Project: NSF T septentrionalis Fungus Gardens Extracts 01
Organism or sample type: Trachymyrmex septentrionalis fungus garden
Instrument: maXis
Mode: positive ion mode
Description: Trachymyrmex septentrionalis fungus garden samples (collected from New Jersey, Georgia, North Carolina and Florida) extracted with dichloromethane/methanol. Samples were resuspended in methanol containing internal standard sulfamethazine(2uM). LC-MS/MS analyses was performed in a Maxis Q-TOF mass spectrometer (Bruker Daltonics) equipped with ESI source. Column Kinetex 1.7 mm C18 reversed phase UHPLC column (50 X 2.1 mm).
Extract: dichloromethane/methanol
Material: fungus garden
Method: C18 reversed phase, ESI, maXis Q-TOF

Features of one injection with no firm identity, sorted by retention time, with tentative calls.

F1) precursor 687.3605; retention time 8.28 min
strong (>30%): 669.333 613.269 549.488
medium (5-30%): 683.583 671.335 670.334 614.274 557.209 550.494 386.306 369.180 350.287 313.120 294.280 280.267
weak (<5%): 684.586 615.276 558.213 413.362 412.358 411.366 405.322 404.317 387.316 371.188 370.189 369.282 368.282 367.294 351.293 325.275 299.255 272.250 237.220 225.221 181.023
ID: Tentative composition C34H58NO9P2+. What was isolated is the M+1 isotope of that ion.

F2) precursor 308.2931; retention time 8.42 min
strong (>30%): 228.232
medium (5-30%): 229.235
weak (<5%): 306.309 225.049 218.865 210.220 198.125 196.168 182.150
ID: Tentative composition C20H38NO+. A better scan would help confirm this. (p = 0.76).
Assigned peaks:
- 210.220 C14H28N+ (C6H10O lost)
- 228.232 C14H30NO+ (C6H8 lost)

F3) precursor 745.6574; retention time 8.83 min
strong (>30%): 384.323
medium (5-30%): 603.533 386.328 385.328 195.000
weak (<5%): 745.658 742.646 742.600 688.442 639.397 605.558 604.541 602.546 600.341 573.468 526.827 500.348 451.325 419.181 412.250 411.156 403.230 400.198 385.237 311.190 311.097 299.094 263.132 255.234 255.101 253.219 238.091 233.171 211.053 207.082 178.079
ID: Likely formula C24H43NO ([2M+Na]+, ion C48H86N2NaO2+). Another ion of the same compound would help confirm this. (p = 0.76).
Assigned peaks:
- 384.323 C24H43NNaO+
- 603.533 C40H70NNaO+•
- 604.541 C40H71NNaO+
- 745.658 precursor

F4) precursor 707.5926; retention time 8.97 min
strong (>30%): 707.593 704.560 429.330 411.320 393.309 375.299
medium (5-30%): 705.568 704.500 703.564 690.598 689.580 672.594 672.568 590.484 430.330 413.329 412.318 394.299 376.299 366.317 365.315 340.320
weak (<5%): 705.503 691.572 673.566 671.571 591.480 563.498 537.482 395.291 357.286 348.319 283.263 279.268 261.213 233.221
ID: Losses from the precursor: H2O to 689.580. Ranked ion formulas (unconfirmed): C42H79N2O6+ (61% of fragment height).

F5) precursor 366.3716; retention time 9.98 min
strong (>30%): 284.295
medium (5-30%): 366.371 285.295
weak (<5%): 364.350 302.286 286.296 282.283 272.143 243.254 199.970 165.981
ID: [M+H]+ of C24H47NO; a weak lead is N-cyclohexyloctadecanamide, CCCCCCCCCCCCCCCCCC(=O)NC1CCCCC1 or something close to it. (p = 0.66).
Chance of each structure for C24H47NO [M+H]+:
- N-cyclohexyloctadecanamide, CCCCCCCCCCCCCCCCCC(=O)NC1CCCCC1: 66%
- none of these: 34%
Assigned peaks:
- 284.295 C18H38NO+ (C6H10 lost)
- 366.371 precursor

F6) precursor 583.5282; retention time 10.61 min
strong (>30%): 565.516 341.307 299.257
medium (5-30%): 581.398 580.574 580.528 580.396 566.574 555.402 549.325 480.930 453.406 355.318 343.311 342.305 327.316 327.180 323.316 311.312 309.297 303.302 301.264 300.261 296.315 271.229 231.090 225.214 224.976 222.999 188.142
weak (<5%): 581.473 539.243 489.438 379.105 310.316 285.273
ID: The ion is C36H71O5+.

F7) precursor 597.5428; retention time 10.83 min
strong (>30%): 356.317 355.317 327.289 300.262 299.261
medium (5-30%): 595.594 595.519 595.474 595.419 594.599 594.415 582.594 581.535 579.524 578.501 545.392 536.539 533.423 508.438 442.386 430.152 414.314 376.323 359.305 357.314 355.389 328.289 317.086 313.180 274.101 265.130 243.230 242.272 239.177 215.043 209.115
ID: Tentative composition C37H73O5+. Much of the strong signal is not assigned to this ion.

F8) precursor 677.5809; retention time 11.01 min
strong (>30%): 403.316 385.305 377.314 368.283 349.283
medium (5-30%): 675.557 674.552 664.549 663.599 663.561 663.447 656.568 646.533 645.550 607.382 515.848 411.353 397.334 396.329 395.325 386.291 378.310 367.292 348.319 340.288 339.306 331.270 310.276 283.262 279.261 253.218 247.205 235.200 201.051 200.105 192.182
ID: Ranked ion formulas (unconfirmed): C41H77N2O5+ (63% of fragment height).
